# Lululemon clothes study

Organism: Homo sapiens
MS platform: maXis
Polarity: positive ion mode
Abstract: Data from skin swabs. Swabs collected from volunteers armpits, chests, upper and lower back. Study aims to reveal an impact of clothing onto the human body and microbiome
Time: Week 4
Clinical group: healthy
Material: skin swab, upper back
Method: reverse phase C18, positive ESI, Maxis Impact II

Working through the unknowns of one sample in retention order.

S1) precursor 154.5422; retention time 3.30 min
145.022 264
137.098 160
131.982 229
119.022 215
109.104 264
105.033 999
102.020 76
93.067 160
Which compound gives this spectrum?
No confident formula. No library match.

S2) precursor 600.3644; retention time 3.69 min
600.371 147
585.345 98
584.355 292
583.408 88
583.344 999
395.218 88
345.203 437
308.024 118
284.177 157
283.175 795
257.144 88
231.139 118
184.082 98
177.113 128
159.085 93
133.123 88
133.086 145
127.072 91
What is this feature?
Precursor loses NH3 to 583.344. By mass alone: 133.123 C7H17O2+. No confident formula. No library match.

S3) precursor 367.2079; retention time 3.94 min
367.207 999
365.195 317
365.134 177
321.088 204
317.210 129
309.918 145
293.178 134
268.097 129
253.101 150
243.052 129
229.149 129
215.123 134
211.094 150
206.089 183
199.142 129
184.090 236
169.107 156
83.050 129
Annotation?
Best ion formula, uncertain: C18H32NaO6+. The call may need more than this one scan.

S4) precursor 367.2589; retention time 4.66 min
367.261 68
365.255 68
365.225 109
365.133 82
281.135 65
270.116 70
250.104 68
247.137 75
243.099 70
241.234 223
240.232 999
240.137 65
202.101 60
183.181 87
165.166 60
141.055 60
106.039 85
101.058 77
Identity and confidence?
Best ion formula, uncertain: C18H36N2NaO4+. Another ion of the same compound would help confirm this. Estimated probability 0.57.
Assigned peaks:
- m/z 367.261 C18H36N2NaO4+ (precursor)
- m/z 240.232 C15H30NO+ loss of C3H6NNaO3
- m/z 165.166 C12H21+
- m/z 141.055 C7H9O3+
- m/z 101.058 C5H9O2+

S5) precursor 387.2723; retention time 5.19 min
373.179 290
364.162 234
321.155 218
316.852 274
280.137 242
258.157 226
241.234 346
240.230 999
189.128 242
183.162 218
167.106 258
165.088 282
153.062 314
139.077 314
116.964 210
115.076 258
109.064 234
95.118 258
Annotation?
Best ion formula, uncertain: C19H40NaO6+. Another ion of the same compound would help confirm this. Much of the strong signal is not assigned to this ion.

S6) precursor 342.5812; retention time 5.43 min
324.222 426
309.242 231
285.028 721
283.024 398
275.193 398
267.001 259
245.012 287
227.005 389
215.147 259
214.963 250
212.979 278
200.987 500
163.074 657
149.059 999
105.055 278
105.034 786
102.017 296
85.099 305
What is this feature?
By mass alone: 102.017 C3H4NO3+. No confident formula. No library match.

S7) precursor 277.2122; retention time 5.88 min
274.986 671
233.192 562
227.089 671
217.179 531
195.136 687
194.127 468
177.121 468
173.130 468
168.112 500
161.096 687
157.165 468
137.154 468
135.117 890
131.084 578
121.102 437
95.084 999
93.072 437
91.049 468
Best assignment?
Best ion formula, uncertain: C16H30NaO2+. Another ion of the same compound would help confirm this.

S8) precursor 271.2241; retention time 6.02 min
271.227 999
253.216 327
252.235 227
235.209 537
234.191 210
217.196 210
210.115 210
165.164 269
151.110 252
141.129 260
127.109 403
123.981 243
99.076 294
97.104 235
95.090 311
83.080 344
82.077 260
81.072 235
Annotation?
Best ion formula, uncertain: C16H31O3+. A better scan would help confirm this. Much of the strong signal is not assigned to this ion.

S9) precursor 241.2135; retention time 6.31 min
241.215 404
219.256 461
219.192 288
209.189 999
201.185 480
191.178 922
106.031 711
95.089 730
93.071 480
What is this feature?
Tentatively the lipid FA 14:1 methyl ester (C15H28O2, [M+H]+). Estimated probability 0.57.
Assigned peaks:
- m/z 241.215 C15H29O2+ (precursor)
- m/z 209.189 C14H25O+ loss of CH4O
- m/z 201.185 C12H25O2+ loss of C3H4
- m/z 191.178 C14H23+ loss of CH6O2
- m/z 93.071 C7H9+ loss of C8H20O2

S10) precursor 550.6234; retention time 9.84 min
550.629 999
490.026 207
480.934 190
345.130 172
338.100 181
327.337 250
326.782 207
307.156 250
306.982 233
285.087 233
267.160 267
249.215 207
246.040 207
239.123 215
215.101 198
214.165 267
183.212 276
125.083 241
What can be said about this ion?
Best ion formula, uncertain: C38H80N+. A better scan would help confirm this. Much of the strong signal is not assigned to this ion.

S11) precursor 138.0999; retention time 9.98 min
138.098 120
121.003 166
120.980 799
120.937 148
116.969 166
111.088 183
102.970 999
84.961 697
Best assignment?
Reads as inorganic or metal-containing ion. Estimated probability 0.80.
